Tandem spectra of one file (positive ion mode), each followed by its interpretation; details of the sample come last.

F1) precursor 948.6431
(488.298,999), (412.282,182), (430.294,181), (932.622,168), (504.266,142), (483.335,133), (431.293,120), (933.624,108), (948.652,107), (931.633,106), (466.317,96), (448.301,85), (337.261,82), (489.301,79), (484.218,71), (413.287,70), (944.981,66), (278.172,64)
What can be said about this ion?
Tentative composition C52H90N3O12+. Another ion of the same compound would help confirm this. Observed at 4.1 min.
Fragment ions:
- 948.652 = C52H90N3O12+ precursor
- 932.622 = C51H86N3O12+ (CH4 lost)
- 931.633 = C52H87N2O12+ (NH3 lost)
- 278.172 = C11H24N3O5+

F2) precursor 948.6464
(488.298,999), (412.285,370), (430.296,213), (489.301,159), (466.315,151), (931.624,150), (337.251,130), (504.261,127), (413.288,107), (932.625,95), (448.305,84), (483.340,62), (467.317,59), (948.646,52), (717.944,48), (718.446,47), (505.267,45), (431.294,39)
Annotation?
Tentative composition C52H90N3O12+. Another ion of the same compound would help confirm this. Observed at 4.2 min.
Fragment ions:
- 948.646 = C52H90N3O12+ precursor
- 932.625 = C51H86N3O12+ (CH4 lost)
- 931.624 = C52H87N2O12+ (NH3 lost)

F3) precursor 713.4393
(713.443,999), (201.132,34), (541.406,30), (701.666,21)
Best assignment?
Tentative composition C36H66NaO12+. Another ion of the same compound would help confirm this. Observed at 6.7 min.

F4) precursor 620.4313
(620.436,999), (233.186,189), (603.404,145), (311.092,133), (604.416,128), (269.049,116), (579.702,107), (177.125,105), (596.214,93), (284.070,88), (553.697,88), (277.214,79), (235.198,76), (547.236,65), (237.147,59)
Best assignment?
Tentative composition C32H62NO10+. This scan alone may not settle the call. Observed at 6.8 min.

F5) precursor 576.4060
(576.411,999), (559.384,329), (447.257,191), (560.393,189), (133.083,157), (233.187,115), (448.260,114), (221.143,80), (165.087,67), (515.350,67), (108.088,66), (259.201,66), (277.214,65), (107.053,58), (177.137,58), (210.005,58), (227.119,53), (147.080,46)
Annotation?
Composition C30H58NO9+; not identified further. This scan alone may not settle the call. Observed at 6.9 min.
Fragment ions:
- 576.411 = C30H58NO9+ precursor
- 559.384 = C30H55O9+ (NH3 lost)
- 447.257 = C22H39O9+
- 277.214 = C18H29O2+
- 147.080 = C10H11O+

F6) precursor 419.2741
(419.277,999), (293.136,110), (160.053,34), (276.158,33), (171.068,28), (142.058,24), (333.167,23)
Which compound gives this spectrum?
Likely formula C23H40O5 ([M+Na]+, ion C23H40NaO5+). Another ion of the same compound would help confirm this. Observed at 7.7 min.
Fragment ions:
- 419.277 = C23H40NaO5+ precursor
- 333.167 = C17H26NaO5+ (C6H14 lost)
- 293.136 = C14H22NaO5+

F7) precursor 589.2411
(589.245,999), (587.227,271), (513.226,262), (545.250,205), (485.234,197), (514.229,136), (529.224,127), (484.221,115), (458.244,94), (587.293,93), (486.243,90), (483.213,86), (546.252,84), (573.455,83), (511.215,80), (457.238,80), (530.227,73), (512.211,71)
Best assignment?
Tentative composition C35H33N4O5+. Observed at 10.2 min.
Fragment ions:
- 589.245 = C35H33N4O5+ precursor
- 545.250 = C34H33N4O3+ (CO2 lost)
- 529.224 = C33H29N4O3+ (C2H4O2 lost)
- 513.226 = C33H29N4O2+ (C2H4O3 lost)
- 511.215 = C33H27N4O2+ (C2H6O3 lost)
- 484.221 = C29H30N3O4+
- 458.244 = C33H32NO+
Possible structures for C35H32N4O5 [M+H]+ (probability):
- C=Cc1c(C)c2cc3nc(c4c5[nH]c(cc6nc(cc1[nH]2)C(C)=C6CC)c(C)c5C(=O)C4C(=O)OC)C(C=CC(=O)O)=C3C (0.47)
- other (0.53)

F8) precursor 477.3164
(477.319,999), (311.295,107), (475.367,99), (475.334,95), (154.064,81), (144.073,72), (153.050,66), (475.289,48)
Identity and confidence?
Tentative composition C26H46NaO6+. This scan alone may not settle the call. Observed at 11.1 min.

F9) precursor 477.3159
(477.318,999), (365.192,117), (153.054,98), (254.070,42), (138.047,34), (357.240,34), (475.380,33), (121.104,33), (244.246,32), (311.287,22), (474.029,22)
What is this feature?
Likely formula C26H46O6 ([M+Na]+, ion C26H46NaO6+). This scan alone may not settle the call. Observed at 11.1 min.
Fragment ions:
- 477.318 = C26H46NaO6+ precursor
- 365.192 = C18H30NaO6+

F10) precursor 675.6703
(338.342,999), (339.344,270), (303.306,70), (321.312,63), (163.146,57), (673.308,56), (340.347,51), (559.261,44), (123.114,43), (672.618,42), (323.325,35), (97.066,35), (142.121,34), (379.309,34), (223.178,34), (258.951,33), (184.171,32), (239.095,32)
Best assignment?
Tentative composition C44H87N2O2+. This scan alone may not settle the call. Observed at 11.5 min.
Fragment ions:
- 338.342 = C22H44NO+
- 321.312 = C22H41O+
- 303.306 = C22H39+

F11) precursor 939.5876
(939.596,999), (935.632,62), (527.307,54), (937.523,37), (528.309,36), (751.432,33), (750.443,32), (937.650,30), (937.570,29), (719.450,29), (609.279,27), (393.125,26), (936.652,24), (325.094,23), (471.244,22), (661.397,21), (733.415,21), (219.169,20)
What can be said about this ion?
Tentative composition C56H84NaO10+. This scan alone may not settle the call. Observed at 11.9 min.
Fragment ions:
- 939.596 = C56H84NaO10+ precursor
- 751.432 = C42H64NaO10+
- 609.279 = C36H42NaO7+
- 527.307 = C33H44NaO4+
- 471.244 = C27H35O7+
- 325.094 = C15H17O8+

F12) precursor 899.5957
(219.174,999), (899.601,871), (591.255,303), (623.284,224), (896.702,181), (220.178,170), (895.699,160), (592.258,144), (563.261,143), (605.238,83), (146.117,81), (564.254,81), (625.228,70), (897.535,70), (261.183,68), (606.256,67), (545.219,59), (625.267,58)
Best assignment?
Tentative composition C56H83O9+. Another ion of the same compound would help confirm this. Observed at 11.9 min.
Fragment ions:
- 899.601 = C56H83O9+ precursor
- 591.255 = C34H39O9+
- 563.261 = C33H39O8+
- 545.219 = C32H33O8+
- 261.183 = C17H25O2+
- 219.174 = C15H23O+

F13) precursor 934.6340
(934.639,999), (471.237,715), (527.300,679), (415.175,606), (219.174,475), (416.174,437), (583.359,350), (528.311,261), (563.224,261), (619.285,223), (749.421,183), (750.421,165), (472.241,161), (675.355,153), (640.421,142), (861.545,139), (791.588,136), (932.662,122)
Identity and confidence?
Tentative composition C56H88NO10+. Another ion of the same compound would help confirm this. Observed at 11.9 min.
Fragment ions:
- 934.639 = C56H88NO10+ precursor
- 861.545 = C52H77O10+ (C4H11N lost)
- 750.421 = C43H60NO10+
- 749.421 = C44H61O10+
- 640.421 = C38H58NO7+
- 583.359 = C35H51O7+
- 527.300 = C31H43O7+
- 416.174 = C22H26NO7+
- 415.175 = C23H27O7+
- 219.174 = C15H23O+

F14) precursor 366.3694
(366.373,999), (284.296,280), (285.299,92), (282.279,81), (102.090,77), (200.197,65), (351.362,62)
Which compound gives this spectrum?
[M+H]+ of C24H47NO; probably N-cyclohexyloctadecanamide, CCCCCCCCCCCCCCCCCC(=O)NC1CCCCC1 or a near isomer. Observed at 12.1 min.
Fragment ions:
- 366.373 = C24H48NO+ precursor
- 284.296 = C18H38NO+ (C6H10 lost)
- 282.279 = C18H36NO+ (C6H12 lost)
- 102.090 = C5H12NO+
Possible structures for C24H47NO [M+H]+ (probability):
- N-cyclohexyloctadecanamide, CCCCCCCCCCCCCCCCCC(=O)NC1CCCCC1 (0.74)
- other (0.26)

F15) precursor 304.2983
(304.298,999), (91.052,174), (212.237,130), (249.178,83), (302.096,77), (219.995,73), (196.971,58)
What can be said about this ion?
Tentative composition C21H38N+. Observed at 12.2 min.

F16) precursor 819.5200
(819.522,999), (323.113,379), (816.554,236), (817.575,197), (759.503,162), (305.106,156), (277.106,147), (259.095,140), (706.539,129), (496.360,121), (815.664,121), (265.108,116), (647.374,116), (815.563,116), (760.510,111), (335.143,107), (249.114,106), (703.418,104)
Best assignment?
Likely formula C44H76O12 ([M+Na]+, ion C44H76NaO12+). This scan alone may not settle the call. Observed at 12.6 min.
Fragment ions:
- 819.522 = C44H76NaO12+ precursor
- 759.503 = C42H72NaO10+ (C2H4O2 lost)
- 647.374 = C34H56NaO10+
- 249.114 = C14H17O4+

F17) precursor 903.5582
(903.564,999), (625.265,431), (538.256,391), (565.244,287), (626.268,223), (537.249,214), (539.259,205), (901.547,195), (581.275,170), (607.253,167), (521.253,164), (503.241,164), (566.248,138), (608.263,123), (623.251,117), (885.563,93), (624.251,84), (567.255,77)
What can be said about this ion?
Likely formula C55H74N4O7 ([M+H]+, ion C55H75N4O7+). This scan alone may not settle the call. Observed at 12.9 min.
Fragment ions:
- 903.564 = C55H75N4O7+ precursor
- 885.563 = C55H73N4O6+ (H2O lost)
- 625.265 = C35H37N4O7+
- 623.251 = C35H35N4O7+
- 608.263 = C37H38NO7+
- 607.253 = C35H35N4O6+
- 581.275 = C34H37N4O5+
- 565.244 = C33H33N4O5+
- 537.249 = C32H33N4O4+
Possible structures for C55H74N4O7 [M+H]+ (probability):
- C=Cc1c(C)c2cc3nc(c4c5nc(cc6[nH]c(cc1[nH]2)c(C)c6CC)C(C)=C5C(=O)OC4(O)C(=O)OC)C(CCC(=O)OCC=C(C)CCCC(C)CCCC(C)CCCC(C)C)C3C (0.34)
- other (0.66)

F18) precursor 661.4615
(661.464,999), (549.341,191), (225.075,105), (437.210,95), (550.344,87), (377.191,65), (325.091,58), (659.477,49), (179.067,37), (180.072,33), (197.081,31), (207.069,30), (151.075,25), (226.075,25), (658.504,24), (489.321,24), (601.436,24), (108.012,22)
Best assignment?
Tentative composition C37H66NaO8+. Observed at 13.0 min.
Fragment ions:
- 661.464 = C37H66NaO8+ precursor
- 549.341 = C29H50NaO8+
- 489.321 = C27H46NaO6+
- 437.210 = C21H34NaO8+
- 377.191 = C19H30NaO6+
- 197.081 = C10H13O4+
- 179.067 = C8H12NaO3+
- 151.075 = C9H11O2+

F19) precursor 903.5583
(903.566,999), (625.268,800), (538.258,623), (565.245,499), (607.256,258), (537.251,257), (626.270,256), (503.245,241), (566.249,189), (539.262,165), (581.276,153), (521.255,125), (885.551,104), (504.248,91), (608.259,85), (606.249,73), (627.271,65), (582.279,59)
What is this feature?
Tentatively C=Cc1c(C)c2cc3nc(c4c5nc(cc6[nH]c(cc1[nH]2)c(C)c6CC)C(C)=C5C(=O)OC4(O)C(=O)OC)C(CCC(=O)OCC=C(C)CCCC(C)CCCC(C)CCCC(C)C)C3C or a related isomer (C55H74N4O7, [M+H]+). Observed at 13.0 min.
Fragment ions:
- 903.566 = C55H75N4O7+ precursor
- 885.551 = C55H73N4O6+ (H2O lost)
- 625.268 = C35H37N4O7+
- 607.256 = C35H35N4O6+
- 606.249 = C37H36NO7+
- 581.276 = C34H37N4O5+
- 565.245 = C33H33N4O5+
- 537.251 = C32H33N4O4+
Possible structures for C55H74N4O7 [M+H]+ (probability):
- C=Cc1c(C)c2cc3nc(c4c5nc(cc6[nH]c(cc1[nH]2)c(C)c6CC)C(C)=C5C(=O)OC4(O)C(=O)OC)C(CCC(=O)OCC=C(C)CCCC(C)CCCC(C)CCCC(C)C)C3C (0.60)
- other (0.40)

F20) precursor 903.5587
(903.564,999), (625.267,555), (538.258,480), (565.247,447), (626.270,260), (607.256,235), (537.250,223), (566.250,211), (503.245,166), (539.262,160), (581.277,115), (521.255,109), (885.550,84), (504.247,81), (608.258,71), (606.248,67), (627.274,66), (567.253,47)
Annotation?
Tentatively C=Cc1c(C)c2cc3nc(c4c5nc(cc6[nH]c(cc1[nH]2)c(C)c6CC)C(C)=C5C(=O)OC4(O)C(=O)OC)C(CCC(=O)OCC=C(C)CCCC(C)CCCC(C)CCCC(C)C)C3C or a related isomer (C55H74N4O7, [M+H]+). This scan alone may not settle the call. Observed at 13.1 min.
Fragment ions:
- 903.564 = C55H75N4O7+ precursor
- 885.550 = C55H73N4O6+ (H2O lost)
- 625.267 = C35H37N4O7+
- 607.256 = C35H35N4O6+
- 606.248 = C37H36NO7+
- 581.277 = C34H37N4O5+
- 565.247 = C33H33N4O5+
- 537.250 = C32H33N4O4+
Possible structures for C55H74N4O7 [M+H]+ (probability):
- C=Cc1c(C)c2cc3nc(c4c5nc(cc6[nH]c(cc1[nH]2)c(C)c6CC)C(C)=C5C(=O)OC4(O)C(=O)OC)C(CCC(=O)OCC=C(C)CCCC(C)CCCC(C)CCCC(C)C)C3C (0.57)
- other (0.43)

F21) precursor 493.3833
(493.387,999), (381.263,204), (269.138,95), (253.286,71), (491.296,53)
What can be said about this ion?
Tentative composition C28H54NaO5+. This scan alone may not settle the call. Observed at 13.1 min.

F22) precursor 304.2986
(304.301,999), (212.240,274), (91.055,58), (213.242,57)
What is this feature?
Benzododecinium, CCCCCCCCCCCC[N+](C)(C)Cc1ccccc1 or a close isomer (C21H38N, [M]+). Observed at 13.2 min.

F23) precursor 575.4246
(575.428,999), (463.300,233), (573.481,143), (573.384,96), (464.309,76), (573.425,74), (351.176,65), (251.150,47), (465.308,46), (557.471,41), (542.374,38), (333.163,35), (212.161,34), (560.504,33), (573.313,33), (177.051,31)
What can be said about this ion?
Tentative composition C33H60NaO6+. This scan alone may not settle the call. Observed at 13.3 min.

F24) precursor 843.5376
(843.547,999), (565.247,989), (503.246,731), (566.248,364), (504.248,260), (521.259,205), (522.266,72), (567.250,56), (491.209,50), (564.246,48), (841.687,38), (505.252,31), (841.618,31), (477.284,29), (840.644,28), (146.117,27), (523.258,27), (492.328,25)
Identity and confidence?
Likely formula C53H70N4O5 ([M+H]+, ion C53H71N4O5+). This scan alone may not settle the call. Observed at 13.3 min.
Fragment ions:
- 843.547 = C53H71N4O5+ precursor
- 565.247 = C33H33N4O5+
- 564.246 = C34H34N3O5+
- 522.266 = C34H36NO4+
- 521.259 = C32H33N4O3+
- 503.246 = C32H31N4O2+
- 491.209 = C30H27N4O3+
Possible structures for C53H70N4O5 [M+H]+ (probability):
- Aristophyll-C, C=Cc1c(C)c2cc3nc(c4c5[nH]c(cc6nc(cc1[nH]2)C(C)=C6CC)c(C)c5C(=O)OC4=O)C(CCC(=O)OCC=C(C)CCCC(C)CCCC(C)CCCC(C)C)C3C (0.25)
- C=CC1=C(C)c2cc3[nH]c(c4c5[nH]c(cc6nc(cc1n2)C(C)=C6CC)c(C)c5C(=O)OC4=O)C(CCC(=O)OCC(C)=CCCC(C)CCCC(C)CCCC(C)CC)C3C (0.03)
- other (0.72)

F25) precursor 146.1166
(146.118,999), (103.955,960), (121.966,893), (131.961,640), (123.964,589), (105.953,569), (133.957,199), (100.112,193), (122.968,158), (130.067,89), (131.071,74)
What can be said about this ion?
Reads as inorganic or metal-containing ion. Observed at 13.5 min.

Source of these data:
Species: Cyanobacteria
Acquired on: maXis
Preparation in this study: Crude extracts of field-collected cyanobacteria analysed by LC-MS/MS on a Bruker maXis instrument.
This injection: method: maXis LC-MS/MS; material: field-collected marine cyanobacteria crude extract
Title: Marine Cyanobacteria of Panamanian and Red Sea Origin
Tags: cyanobacteria
